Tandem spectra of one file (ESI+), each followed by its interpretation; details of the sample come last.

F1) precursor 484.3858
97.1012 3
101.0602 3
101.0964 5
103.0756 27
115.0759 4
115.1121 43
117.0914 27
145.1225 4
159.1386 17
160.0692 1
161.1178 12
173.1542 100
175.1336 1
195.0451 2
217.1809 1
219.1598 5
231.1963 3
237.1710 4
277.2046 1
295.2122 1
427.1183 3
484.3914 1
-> Small ions: 173.1542 C10H21O2+, 161.1178 C8H17O3+, 159.1386 C9H19O2+, 117.0914 C6H13O2+, 115.1121 C7H15O+, 103.0756 C5H11O2+. No formula scored well. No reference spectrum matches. RT 5.0 min.

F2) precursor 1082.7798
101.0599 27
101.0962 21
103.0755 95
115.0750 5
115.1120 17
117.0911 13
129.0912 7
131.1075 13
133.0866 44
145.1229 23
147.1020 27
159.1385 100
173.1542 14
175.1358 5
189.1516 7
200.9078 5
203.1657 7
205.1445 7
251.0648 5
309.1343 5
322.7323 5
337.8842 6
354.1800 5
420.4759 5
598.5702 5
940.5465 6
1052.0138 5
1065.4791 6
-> Small ions: 173.1542 C10H21O2+, 159.1385 C9H19O2+, 147.1020 C7H15O3+, 145.1229 C8H17O2+, 133.0866 C6H13O3+, 131.1075 C7H15O2+, 129.0912 C7H13O2+, 117.0911 C6H13O2+, 115.1120 C7H15O+, 103.0755 C5H11O2+, 101.0962 C6H13O+, 101.0599 C5H9O2+. Often a marker: 133.0866 (polyethylene glycol unit); isomers are possible. No formula scored well. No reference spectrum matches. RT 5.1 min.

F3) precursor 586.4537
97.1012 6 C7H13+
99.0808 2
101.0599 15 C5H9O2+
101.0963 10 C6H13O+
103.0755 88 C5H11O2+
106.9752 2
115.0758 7 C6H11O2+
115.1121 60 C7H15O+
117.0914 34 C6H13O2+
129.0917 3
131.1072 6 C7H15O2+
143.1071 4 C8H15O2+
145.1228 12 C8H17O2+
147.1021 18 C7H15O3+
159.1385 96 C9H19O2+
161.1181 19 C8H17O3+
173.1542 100 C10H21O2+
175.1357 3
176.0187 2
205.1437 5 C10H21O4+
207.8679 2
217.1806 7 C12H25O3+
219.1600 4
228.8746 2
237.1711 5 C11H25O5+
318.8512 2
483.1471 2
510.2965 2
-> Likely formula C29H60O10 ([M+NH4]+, ion C29H64NO10+). Confidence 0.78. RT 5.1 min.
Ranked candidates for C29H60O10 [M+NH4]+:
CCCCOCC(C)OCC(C)OCC(C)OCC(C)OCC(C)OCC(C)OCC(C)OCCOCCO (in silico), p=7%
CCCCCCOCCOCCOCCOCCOCCOCCOCCOCCOCCOCC(C)CC, p=3%
something else, p=90%

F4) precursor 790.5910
97.1018 2
99.0810 1
101.0600 14 C5H9O2+
101.0963 26 C6H13O+
103.0756 63 C5H11O2+
115.0756 2
115.1121 10 C7H15O+
117.0914 6 C6H13O2+
129.0914 6 C7H13O2+
131.1071 13 C7H15O2+
133.0865 8 C6H13O3+
143.1072 3
145.1229 30 C8H17O2+
147.1023 12 C7H15O3+
159.1385 100 C9H19O2+
161.1178 6 C8H17O3+
173.1541 3
175.1328 1
184.1706 2
189.1498 3
191.1284 2
203.1649 15 C11H23O3+
205.1445 3
217.1805 7 C12H25O3+
219.1604 1
-> Ion formula probably C39H84NO14+. The call may need more than this one scan. Confidence 0.65. RT 5.1 min.
Ranked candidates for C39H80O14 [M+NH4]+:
CC(O)COC(C)COC(C)COC(C)COC(C)COC(C)COC(C)COC(C)COC(C)COC(C)COC(C)COC(C)COC(C)CO, p=45%
something else, p=55%

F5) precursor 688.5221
97.1010 2
101.0600 10 C5H9O2+
101.0963 14 C6H13O+
103.0756 58 C5H11O2+
115.0758 4
115.1122 23 C7H15O+
117.0916 11 C6H13O2+
129.0916 3
131.1072 7 C7H15O2+
133.0866 6 C6H13O3+
143.1068 2
145.1229 12 C8H17O2+
147.1023 15 C7H15O3+
159.1386 100 C9H19O2+
161.1179 7 C8H17O3+
173.1543 23 C10H21O2+
175.1341 1
177.1136 1
189.1492 1
191.1295 2
203.1645 3
205.1447 4 C10H21O4+
217.1809 9 C12H25O3+
219.1600 1
300.3052 1
339.6920 1
478.8615 1
595.8782 1
-> [M+NH4]+ of C34H70O12; a weak lead is CCCCCCCCOCCOCCOCCOCCOCCOCCOCCOCCOCCOCCOCCOCCCC or something close to it. Likely class: Organooxygen compounds. Confidence 0.51. RT 5.1 min.

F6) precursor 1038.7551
97.1011 2
99.0804 4 C6H11O+
101.0599 27 C5H9O2+
101.0962 18 C6H13O+
103.0755 88 C5H11O2+
115.0758 6 C6H11O2+
115.1121 24 C7H15O+
117.0914 12 C6H13O2+
129.0915 12 C7H13O2+
131.0703 3
131.1070 12 C7H15O2+
133.0865 48 C6H13O3+
143.1070 7 C8H15O2+
145.0872 2
145.1229 18 C8H17O2+
147.1022 31 C7H15O3+
159.1385 100 C9H19O2+
160.1418 2
161.1177 7 C8H17O3+
173.1541 21 C10H21O2+
177.1125 7 C8H17O4+
187.1336 2
189.1499 2
191.1280 7 C9H19O4+
203.1652 6 C11H23O3+
205.1438 5 C10H21O4+
217.1805 8 C12H25O3+
531.2629 3
-> Ion formula probably C51H108NO19+. Confidence 0.52. RT 5.2 min.

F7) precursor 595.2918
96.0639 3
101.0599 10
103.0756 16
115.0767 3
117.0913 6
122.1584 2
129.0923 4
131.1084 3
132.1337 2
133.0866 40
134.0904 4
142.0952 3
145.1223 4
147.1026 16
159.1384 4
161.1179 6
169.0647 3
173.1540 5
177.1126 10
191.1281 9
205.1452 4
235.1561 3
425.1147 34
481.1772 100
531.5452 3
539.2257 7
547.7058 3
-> Small ions: 173.1540 C10H21O2+, 161.1179 C8H17O3+, 147.1026 C7H15O3+, 133.0866 C6H13O3+, 117.0913 C6H13O2+, 103.0756 C5H11O2+, 101.0599 C5H9O2+. Often a marker: 133.0866 (polyethylene glycol unit); isomers are possible. No formula scored well. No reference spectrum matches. RT 5.3 min.

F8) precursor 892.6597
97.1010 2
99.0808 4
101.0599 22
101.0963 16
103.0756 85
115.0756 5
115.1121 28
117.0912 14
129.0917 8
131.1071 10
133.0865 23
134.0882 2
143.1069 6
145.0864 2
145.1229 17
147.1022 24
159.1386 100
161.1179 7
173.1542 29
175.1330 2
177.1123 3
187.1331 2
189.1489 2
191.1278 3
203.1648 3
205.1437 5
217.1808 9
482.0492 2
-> Small ions: 173.1542 C10H21O2+, 161.1179 C8H17O3+, 159.1386 C9H19O2+, 147.1022 C7H15O3+, 145.1229 C8H17O2+, 143.1069 C8H15O2+, 133.0865 C6H13O3+, 131.1071 C7H15O2+, 129.0917 C7H13O2+, 117.0912 C6H13O2+, 115.1121 C7H15O+, 115.0756 C6H11O2+, 103.0756 C5H11O2+, 101.0963 C6H13O+, 101.0599 C5H9O2+. Often a marker: 133.0865 (polyethylene glycol unit); isomers are possible. No formula scored well. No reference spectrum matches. RT 5.3 min.

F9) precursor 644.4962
97.1014 2
99.0811 2
101.0599 11 C5H9O2+
101.0962 16 C6H13O+
103.0756 69 C5H11O2+
115.0757 4
115.1121 24 C7H15O+
117.0914 14 C6H13O2+
129.0923 2
131.1073 5 C7H15O2+
133.0864 7 C6H13O3+
143.1075 4 C8H15O2+
145.1228 11 C8H17O2+
147.1024 6 C7H15O3+
159.1385 100 C9H19O2+
161.1176 9 C8H17O3+
173.1543 29 C10H21O2+
175.1338 2
177.1135 2
191.1268 1
203.1650 3
205.1438 2
217.1805 11 C12H25O3+
219.1595 2
251.1875 1
593.0542 1
-> Likely formula C32H66O11 ([M+NH4]+, ion C32H70NO11+). Likely class: Organooxygen compounds. Confidence 0.81. RT 5.3 min.

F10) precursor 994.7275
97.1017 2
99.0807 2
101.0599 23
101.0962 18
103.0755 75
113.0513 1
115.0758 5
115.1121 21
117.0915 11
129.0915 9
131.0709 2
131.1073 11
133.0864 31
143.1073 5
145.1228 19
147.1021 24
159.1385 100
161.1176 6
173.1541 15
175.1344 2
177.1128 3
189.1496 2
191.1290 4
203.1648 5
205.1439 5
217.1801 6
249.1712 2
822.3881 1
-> Small ions: 173.1541 C10H21O2+, 161.1176 C8H17O3+, 159.1385 C9H19O2+, 147.1021 C7H15O3+, 145.1228 C8H17O2+, 143.1073 C8H15O2+, 133.0864 C6H13O3+, 131.1073 C7H15O2+, 129.0915 C7H13O2+, 117.0915 C6H13O2+, 115.1121 C7H15O+, 103.0755 C5H11O2+, 101.0962 C6H13O+, 101.0599 C5H9O2+. Often a marker: 133.0864 (polyethylene glycol unit); isomers are possible. No formula scored well. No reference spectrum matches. RT 5.4 min.

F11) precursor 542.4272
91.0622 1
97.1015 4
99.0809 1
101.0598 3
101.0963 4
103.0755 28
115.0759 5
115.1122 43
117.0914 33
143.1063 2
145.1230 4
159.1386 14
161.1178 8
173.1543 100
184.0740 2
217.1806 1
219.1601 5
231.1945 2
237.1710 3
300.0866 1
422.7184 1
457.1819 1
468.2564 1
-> Small ions: 173.1543 C10H21O2+, 161.1178 C8H17O3+, 159.1386 C9H19O2+, 117.0914 C6H13O2+, 115.1122 C7H15O+, 115.0759 C6H11O2+, 103.0755 C5H11O2+. No formula scored well. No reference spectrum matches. RT 5.4 min.

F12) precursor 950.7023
97.1013 1
99.0807 2
101.0599 20 C5H9O2+
101.0963 19 C6H13O+
103.0756 72 C5H11O2+
115.0756 3
115.1120 17 C7H15O+
117.0914 12 C6H13O2+
129.0913 6 C7H13O2+
131.1072 11 C7H15O2+
133.0865 20 C6H13O3+
143.1070 6 C8H15O2+
145.0865 1
145.1229 17 C8H17O2+
147.1022 22 C7H15O3+
159.1386 100 C9H19O2+
161.1179 7 C8H17O3+
173.1543 14 C10H21O2+
175.1333 2
177.1128 3
189.1495 3
191.1285 4 C9H19O4+
203.1652 7 C11H23O3+
205.1437 4 C10H21O4+
217.1807 8 C12H25O3+
219.1599 1
531.2651 6
773.8526 1
-> Likely formula C47H96O17 ([M+NH4]+, ion C47H100NO17+). Confidence 0.73. RT 5.5 min.

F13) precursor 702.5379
97.1014 2
99.0802 2
101.0599 14 C5H9O2+
101.0963 16 C6H13O+
103.0756 66 C5H11O2+
115.0757 6 C6H11O2+
115.1122 32 C7H15O+
117.0914 21 C6H13O2+
129.0907 2
131.1072 5 C7H15O2+
133.0866 12 C6H13O3+
143.1073 3
145.1230 14 C8H17O2+
147.1023 10 C7H15O3+
159.1386 100 C9H19O2+
161.1178 12 C8H17O3+
173.1543 56 C10H21O2+
175.1335 4
177.1123 3
179.1280 1
189.1494 1
191.1284 3
203.1661 2
205.1438 2
217.1806 11 C12H25O3+
219.1598 3
227.2014 2
263.1884 1
-> Ion formula probably C35H76NO12+. Confidence 0.62. RT 5.7 min.

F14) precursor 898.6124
101.0600 3
103.0754 6 C5H11O2+
117.0913 6 C6H13O2+
119.0494 2
121.0653 18 C8H9O+
131.0708 12 C6H11O3+
133.0865 100 C6H13O3+
135.0810 4
147.0811 20 C10H11O+
147.1023 6 C7H15O3+
149.0968 10 C10H13O+
159.1378 2
163.1126 6 C11H15O+
165.0917 14 C10H13O2+
175.0973 6 C8H15O4+
177.1128 21 C8H17O4+
191.1073 6 C12H15O2+
191.1298 2
193.1230 5 C12H17O2+
209.1178 6 C12H17O3+
211.1338 3
221.1398 3
247.2067 75 C17H27O+
261.2224 3
273.2224 8 C19H29O+
289.2527 5
291.2332 71 C19H31O2+
317.2484 3
-> [M+NH4]+ of C45H84O16; a weak lead is CCCCCCCCCc1ccc(OCCOCCOCCOCCOCCOCCOCCOCCOCCOCCOCCOCCOCCOCCOCCO)cc1 or something close to it. Confidence 0.52. RT 6.1 min.
Ranked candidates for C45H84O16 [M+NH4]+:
CCCCCCCCCc1ccc(OCCOCCOCCOCCOCCOCCOCCOCCOCCOCCOCCOCCOCCOCCOCCO)cc1, p=25%
CCCCCC(C)(CC)c1ccc(OCCOCCOCCOCCOCCOCCOCCOCCOCCOCCOCCOCCOCCOCCOCCO)cc1, p=4%
something else, p=71%

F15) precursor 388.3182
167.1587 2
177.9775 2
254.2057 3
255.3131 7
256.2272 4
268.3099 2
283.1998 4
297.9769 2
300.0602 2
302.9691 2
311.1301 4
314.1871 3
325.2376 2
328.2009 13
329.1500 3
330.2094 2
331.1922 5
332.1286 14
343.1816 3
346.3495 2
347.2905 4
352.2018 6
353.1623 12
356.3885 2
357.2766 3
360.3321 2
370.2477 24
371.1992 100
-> Ion formula probably C20H42N3O4+. This ion alone may not settle the call. Much of the strong signal is not assigned to this ion. RT 7.2 min.

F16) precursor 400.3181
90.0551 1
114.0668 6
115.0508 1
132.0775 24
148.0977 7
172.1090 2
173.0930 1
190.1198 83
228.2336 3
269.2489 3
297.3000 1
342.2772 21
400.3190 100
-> Formula candidates: C21H42N3O4+ (97% of fragment height). Top candidate: [M+H]+ of C21H41N3O4. Under C21H42N3O4+: peaks explained: 342.2772 C18H36N3O3+, 228.2336 C14H30NO+, 190.1198 C7H16N3O3+, 148.0977 C6H14NO3+, 132.0775 C4H10N3O2+, 114.0668 C4H8N3O+. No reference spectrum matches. RT 7.3 min.

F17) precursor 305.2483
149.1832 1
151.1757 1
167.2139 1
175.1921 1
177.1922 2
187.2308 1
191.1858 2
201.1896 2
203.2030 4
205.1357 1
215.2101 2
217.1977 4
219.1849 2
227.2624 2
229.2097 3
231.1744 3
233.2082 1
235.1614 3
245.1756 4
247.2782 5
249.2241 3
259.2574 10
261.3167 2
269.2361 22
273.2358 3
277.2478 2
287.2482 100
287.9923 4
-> Ion formula probably C20H33O2+. Much of the strong signal is not assigned to this ion. RT 7.6 min.

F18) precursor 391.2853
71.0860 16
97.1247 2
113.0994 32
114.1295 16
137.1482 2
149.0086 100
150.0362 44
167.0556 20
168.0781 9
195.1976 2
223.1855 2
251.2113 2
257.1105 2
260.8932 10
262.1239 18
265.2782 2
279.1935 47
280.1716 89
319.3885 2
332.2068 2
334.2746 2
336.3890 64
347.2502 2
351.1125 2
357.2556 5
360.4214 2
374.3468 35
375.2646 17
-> Ion formula probably C24H39O4+. Much of the strong signal is not assigned to this ion. RT 8.6 min.

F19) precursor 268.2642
95.0858 6 C7H11+
97.0650 3 C6H9O+
97.1014 10 C7H13+
100.0760 5 C5H10NO+
109.1015 5 C8H13+
111.0809 4 C7H11O+
111.1172 6 C8H15+
114.0918 8 C6H12NO+
121.1017 6 C9H13+
123.1173 4 C9H15+
125.0967 4 C8H13O+
128.1077 7 C7H14NO+
135.1175 9 C10H15+
137.1332 3 C10H17+
139.1125 4 C9H15O+
142.1233 5 C8H16NO+
149.1332 8
151.1489 3 C11H19+
156.1391 4 C9H18NO+
163.1489 6
170.1549 3 C10H20NO+
177.1647 4
184.1704 3 C11H22NO+
198.1861 3 C12H24NO+
212.2019 3 C13H26NO+
233.2276 29 C17H29+
251.2382 25 C17H31O+
268.2647 100 C17H34NO+ precursor
-> A weak lead: FA 17:1 amide, C17H33NO, [M+H]+. Confidence 0.58. RT 8.6 min.

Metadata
Instrument: LTQ Velos ETD
This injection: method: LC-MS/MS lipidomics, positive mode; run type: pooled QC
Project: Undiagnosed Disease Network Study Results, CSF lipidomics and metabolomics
